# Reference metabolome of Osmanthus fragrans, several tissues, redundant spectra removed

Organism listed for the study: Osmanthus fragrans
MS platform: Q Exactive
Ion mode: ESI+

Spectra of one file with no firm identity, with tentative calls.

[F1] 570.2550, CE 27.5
97.0290 4 C5H5O2+
129.0701 6 C10H9+
131.0857 6 C10H11+
141.0700 4 C11H9+
157.0650 5 C11H9O+
159.0807 6 C11H11O+
174.0678 11 C11H10O2+•
189.0912 22 C12H13O2+
201.0912 8 C13H13O2+
219.1018 100 C13H15O3+
Tentatively COc1cc2c(cc1O)C(c1cc(OC)c(O)c(OC)c1)C(CO)C(COC1OC(CO)C(O)C(O)C1O)C2 or a related isomer (C27H36O12, [M+NH4]+). Confidence 0.52.
Possible structures for C27H36O12 [M+NH4]+ (probability): 5'-Methoxyisolariciresinol 3alpha-O-beta-glucopyranoside, COc1cc2c(cc1O)C(c1cc(OC)c(O)c(OC)c1)C(COC1OC(CO)C(O)C(O)C1O)C(CO)C2 (7%); COc1cc2c(cc1O)C(c1cc(OC)c(O)c(OC)c1)C(CO)C(COC1OC(CO)C(O)C(O)C1O)C2 (6%); other (87%)

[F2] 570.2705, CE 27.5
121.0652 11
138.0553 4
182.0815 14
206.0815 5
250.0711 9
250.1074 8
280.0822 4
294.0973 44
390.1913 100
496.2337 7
Ranked ion formulas (unconfirmed): C31H40NO9+ (score 0.81, explains 97%). Under C31H40NO9+: peaks explained: 496.2337 C28H34NO7+, 390.1913 C21H28NO6+, 294.0973 C14H16NO6+, 250.1074 C13H16NO4+, 250.0711 C12H12NO5+, 206.0815 C11H12NO3+, 182.0815 C9H12NO3+, 138.0553 C7H8NO2+, 121.0652 C8H9O+.

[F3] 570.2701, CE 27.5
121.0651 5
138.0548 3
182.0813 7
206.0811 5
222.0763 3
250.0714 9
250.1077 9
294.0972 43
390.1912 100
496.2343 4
Ranked ion formulas (unconfirmed): C31H40NO9+ (score 0.85, explains 100%). Under C31H40NO9+: peaks explained: 496.2343 C28H34NO7+, 390.1912 C21H28NO6+, 294.0972 C14H16NO6+, 250.1077 C13H16NO4+, 250.0714 C12H12NO5+, 206.0811 C11H12NO3+, 182.0813 C9H12NO3+, 121.0651 C8H9O+.

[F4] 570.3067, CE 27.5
55.0552 13 C4H7+
67.0551 8 C5H7+
69.0707 10 C5H9+
81.0706 14 C6H9+
95.0861 17 C7H11+
121.0651 31 C8H9O+
178.0863 16 C10H12NO2+
222.0762 9 C11H12NO4+
418.2227 18 C23H32NO6+ (loss of C9H12O2)
570.3067 100 precursor
Ion formula probably C32H44NO8+. Confidence 0.83.
Possible structures for C32H45NO9 [M+H-H2O]+ (probability): alpha-Lipomycin, CC(C=CC=CC=CC=CC(O)=C1C(=O)C(CCC(=O)O)N(C)C1=O)=CC(C)C(OC1CC(O)C(O)C(C)O1)C(C)C (14%); other (86%)

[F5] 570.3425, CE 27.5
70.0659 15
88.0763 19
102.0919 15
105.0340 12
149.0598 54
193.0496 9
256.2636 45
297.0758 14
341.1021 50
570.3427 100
Ranked ion formulas (unconfirmed): C33H48NO7+ (score 0.76, explains 85%). Under C33H48NO7+: fragments: 341.1021 C19H17O6+, 297.0758 C17H13O5+, 256.2636 C16H34NO+, 193.0496 C10H9O4+, 149.0598 C9H9O2+, 105.0340 C7H5O+, 102.0919 C5H12NO+, 88.0763 C4H10NO+, 70.0659 C4H8N+.

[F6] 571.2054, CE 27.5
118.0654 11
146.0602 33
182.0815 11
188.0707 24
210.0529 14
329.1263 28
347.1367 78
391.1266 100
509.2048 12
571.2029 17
Ranked ion formulas (unconfirmed): C30H32N2NaO8+ (score 0.18, explains 98%). Fragments with one fitting formula: 118.0654 C8H8N+.

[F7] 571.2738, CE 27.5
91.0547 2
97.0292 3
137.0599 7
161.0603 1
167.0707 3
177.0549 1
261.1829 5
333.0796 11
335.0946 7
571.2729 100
Ranked ion formulas (unconfirmed): C26H44NaO12+ (score 0.18, explains 97%). Fragments with one fitting formula: 97.0292 C5H5O2+, 91.0547 C7H7+. Possible markers: 91.0547 (benzyl or tropylium).

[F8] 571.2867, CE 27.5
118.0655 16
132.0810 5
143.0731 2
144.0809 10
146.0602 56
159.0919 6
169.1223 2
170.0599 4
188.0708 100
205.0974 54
Ranked ion formulas (unconfirmed): C27H43N2O11+ (score 0.63, explains 100%). If right, neutral C27H39NO11, [M+NH4]+. Under C27H43N2O11+: peaks explained: 205.0974 C11H13N2O2+, 188.0708 C11H10NO2+, 170.0599 C11H8NO+, 159.0919 C10H11N2+, 146.0602 C9H8NO+, 144.0809 C10H10N+, 132.0810 C9H10N+, 118.0655 C8H8N+.

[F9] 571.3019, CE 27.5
93.0706 5 C7H9+
121.0651 57 C8H9O+
138.0551 43 C7H8NO2+
164.0708 8 C9H10NO2+
206.0813 8 C11H12NO3+
250.0713 43 C12H12NO5+
332.1495 8 C18H22NO5+
346.1650 100 C19H24NO5+
391.2225 8 C21H31N2O5+ (loss of C10H12O3)
452.2072 6 C26H30NO6+ (loss of C5H13NO2)
Ion formula probably C31H43N2O8+. Confidence 0.59.

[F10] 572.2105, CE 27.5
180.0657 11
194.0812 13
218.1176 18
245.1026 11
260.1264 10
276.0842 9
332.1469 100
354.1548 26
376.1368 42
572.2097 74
Ranked ion formulas (unconfirmed): C27H35NNaO11+ (score 0.24, explains 95%).

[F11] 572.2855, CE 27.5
121.0651 10 C8H9O+
138.0550 4 C7H8NO2+
182.0814 12 C9H12NO3+
206.0813 5 C11H12NO3+
250.0712 9 C12H12NO5+
250.1075 7 C13H16NO4+
280.0816 5 C13H14NO6+
294.0972 48 C14H16NO6+
392.2068 100 C21H30NO6+ (loss of C10H12O3)
498.2491 7 C28H36NO7+ (loss of C3H6O2)
Ion formula probably C31H42NO9+. Confidence 0.57.

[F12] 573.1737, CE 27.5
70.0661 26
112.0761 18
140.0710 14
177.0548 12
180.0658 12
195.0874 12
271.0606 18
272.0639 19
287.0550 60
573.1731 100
Fragments with one fitting formula: 140.0710 C7H10NO2+, 112.0761 C6H10NO+.

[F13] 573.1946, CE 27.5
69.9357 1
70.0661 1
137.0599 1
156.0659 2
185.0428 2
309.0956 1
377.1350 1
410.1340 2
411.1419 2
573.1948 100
Precursor loses C6H10O5 to 411.1419. Fragments with one fitting formula: 156.0659 C7H10NO3+.

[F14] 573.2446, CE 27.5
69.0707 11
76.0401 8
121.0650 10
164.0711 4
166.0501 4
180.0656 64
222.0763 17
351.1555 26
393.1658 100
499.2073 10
Ranked ion formulas (unconfirmed): C29H37N2O10+ (score 0.25, explains 87%). Fragments with one fitting formula: 121.0650 C8H9O+.

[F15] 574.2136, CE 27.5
65.0394 1
91.0549 17 C7H7+
119.0495 11 C8H7O+
121.0287 1
137.0599 100 C8H9O2+
149.0235 2
153.0549 1
167.0340 2
181.0496 7 C9H9O4+
223.0613 1
Tentatively 10-Hydroxyoleuropein, COC(=O)C1=COC(OC2OC(CO)C(O)C(O)C2O)C(=CCO)C1CC(=O)OCCc1ccc(O)c(O)c1 or a related isomer (C25H32O14, [M+NH4]+). Likely class: Prenol lipids. Confidence 0.52.
Possible structures for C25H32O14 [M+NH4]+ (probability): 10-Hydroxyoleuropein, COC(=O)C1=COC(OC2OC(CO)C(O)C(O)C2O)C(=CCO)C1CC(=O)OCCc1ccc(O)c(O)c1 (41%); CC=C1C(OC2OC(CO)C(O)C(O)C2O)OC=C(C(=O)OC)C1(O)CC(=O)OCCc1ccc(O)c(O)c1 (20%); other (39%)

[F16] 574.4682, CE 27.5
57.0708 31 C4H9+
67.0551 41 C5H7+
71.0500 18 C4H7O+
71.0864 23 C5H11+
81.0706 68 C6H9+
95.0861 21 C7H11+
301.2009 21 C16H29O5+
313.2739 28 C19H37O3+
481.3893 100 C29H53O5+ (loss of C3H11NO2)
539.4311 52 C32H59O6+ (loss of H2O + NH3)
Ion formula probably C32H64NO7+.

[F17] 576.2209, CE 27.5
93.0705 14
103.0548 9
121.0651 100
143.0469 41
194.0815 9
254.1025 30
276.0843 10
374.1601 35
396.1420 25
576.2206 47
Ranked ion formulas (unconfirmed): C30H35NNaO9+ (score 0.62, explains 92%); C27H39KNO10+ (score 0.18, explains 92%). If right, neutral C30H35NO9, [M+Na]+. Under C30H35NNaO9+: fragment formulas: 396.1420 C20H23NNaO6+, 374.1601 C20H24NO6+, 276.0843 C12H15NNaO5+, 254.1025 C12H16NO5+, 194.0815 C10H12NO3+, 143.0469 C8H8NaO+, 121.0651 C8H9O+, 103.0548 C8H7+, 93.0705 C7H9+.

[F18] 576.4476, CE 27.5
57.0708 29 C4H9+
67.0551 19 C5H7+
71.0864 27 C5H11+
81.0342 60 C5H5O+
83.0862 21 C6H11+
95.0499 19 C6H7O+
193.1227 20 C12H17O2+
267.1594 97 C15H23O4+
313.2739 100 C19H37O3+
505.3889 83 C31H53O5+ (loss of H9NO3)
Ion formula probably C31H62NO8+.

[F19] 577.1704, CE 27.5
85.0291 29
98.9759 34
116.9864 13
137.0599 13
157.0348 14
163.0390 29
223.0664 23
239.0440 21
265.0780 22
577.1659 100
Fragments with one fitting formula: 85.0291 C4H5O2+.

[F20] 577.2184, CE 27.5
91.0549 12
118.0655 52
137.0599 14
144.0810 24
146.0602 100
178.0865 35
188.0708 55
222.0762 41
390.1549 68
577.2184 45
Ranked ion formulas (unconfirmed): C31H33N2O9+ (score 0.32, explains 100%). Fragments with one fitting formula: 144.0810 C10H10N+, 118.0655 C8H8N+, 91.0549 C7H7+.

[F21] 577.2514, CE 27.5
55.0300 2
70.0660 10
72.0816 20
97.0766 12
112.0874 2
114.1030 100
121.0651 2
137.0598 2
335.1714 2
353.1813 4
Fragments with one fitting formula: 114.1030 C5H12N3+, 97.0766 C5H9N2+.

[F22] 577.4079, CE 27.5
55.0551 1 C4H7+
81.0704 1 C6H9+
91.0549 1 C7H7+
93.0708 1 C7H9+
95.0862 1 C7H11+
105.0704 1 C8H9+
121.0649 1 C8H9O+
291.1928 2 C16H28NaO3+
309.2036 7 C16H30NaO4+
577.4079 100 precursor
Ion formula probably C32H58NaO7+. Confidence 0.88.

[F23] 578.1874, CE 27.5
85.0291 31 C4H5O2+
91.0549 30 C7H7+
119.0495 13 C8H7O+
137.0599 29 C8H9O2+
192.0657 18 C10H10NO3+
194.0815 30 C10H12NO3+
322.0927 11 C15H16NO7+
324.1082 11 C15H18NO7+
410.1084 24 C18H20NO10+ (loss of C9H12O3)
578.1873 100 precursor
Ion formula probably C27H32NO13+. Confidence 0.85.

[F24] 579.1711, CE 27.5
71.0500 3
85.0291 3
153.0183 3
271.0602 100 C15H11O5+
433.1134 16 C21H21O10+ (loss of C6H10O4)
Tentatively Rhoifolin, CC1OC(OC2C(Oc3cc(O)c4c(=O)cc(-c5ccc(O)cc5)oc4c3)OC(CO)C(O)C2O)C(O)C(O)C1O or a related isomer (C27H30O14, [M+H]+). Likely class: Flavonoids. Confidence 0.69.

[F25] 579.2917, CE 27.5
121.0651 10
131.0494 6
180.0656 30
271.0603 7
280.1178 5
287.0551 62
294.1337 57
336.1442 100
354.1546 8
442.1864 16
Ranked ion formulas (unconfirmed): C29H43N2O10+ (score 0.44, explains 87%). Fragments with one fitting formula: 121.0651 C8H9O+.

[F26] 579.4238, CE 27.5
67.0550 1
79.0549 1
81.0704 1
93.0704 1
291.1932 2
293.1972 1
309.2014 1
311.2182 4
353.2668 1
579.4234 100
Fragments with one fitting formula: 93.0704 C7H9+, 81.0704 C6H9+, 79.0549 C6H7+.

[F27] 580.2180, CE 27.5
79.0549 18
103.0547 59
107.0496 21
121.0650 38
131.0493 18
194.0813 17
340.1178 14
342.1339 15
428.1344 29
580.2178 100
Ranked ion formulas (unconfirmed): C31H34NO10+ (score 0.80, explains 94%). Under C31H34NO10+: assigned ions: 428.1344 C22H22NO8+, 342.1339 C19H20NO5+, 340.1178 C19H18NO5+, 194.0813 C10H12NO3+, 131.0493 C9H7O+, 121.0650 C8H9O+, 107.0496 C7H7O+, 103.0547 C8H7+, 79.0549 C6H7+.

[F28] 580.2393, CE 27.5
85.0291 9 C4H5O2+
87.0448 10 C4H7O2+
121.0652 26 C8H9O+
178.0864 13 C10H12NO2+
222.1127 22 C12H16NO3+
248.0918 7 C13H14NO4+
266.1026 8 C13H16NO5+
384.1660 15 C18H26NO8+ (loss of C10H12O4)
428.1557 32 C19H26NO10+ (loss of C9H12O2)
580.2397 100 precursor
C28H38NO12+; most likely C28H37NO12 as [M+H]+. No structure assigned. Confidence 0.84.

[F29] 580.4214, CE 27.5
67.0551 68 C5H7+
79.0550 42 C6H7+
81.0706 73 C6H9+
93.0705 53 C7H9+
95.0861 65 C7H11+
227.1279 42 C12H19O4+
283.1544 40 C15H23O5+
335.2582 46 C21H35O3+
337.2739 100 C21H37O3+
545.3838 83 C33H53O6+ (loss of H2O + NH3)
Ion formula probably C33H58NO7+.

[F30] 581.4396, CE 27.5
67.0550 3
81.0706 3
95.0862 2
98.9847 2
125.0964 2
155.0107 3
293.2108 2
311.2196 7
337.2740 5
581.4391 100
Ranked ion formulas (unconfirmed): C32H62NaO7+ (score 0.23, explains 78%). Fragments with one fitting formula: 125.0964 C8H13O+, 95.0862 C7H11+, 81.0706 C6H9+.
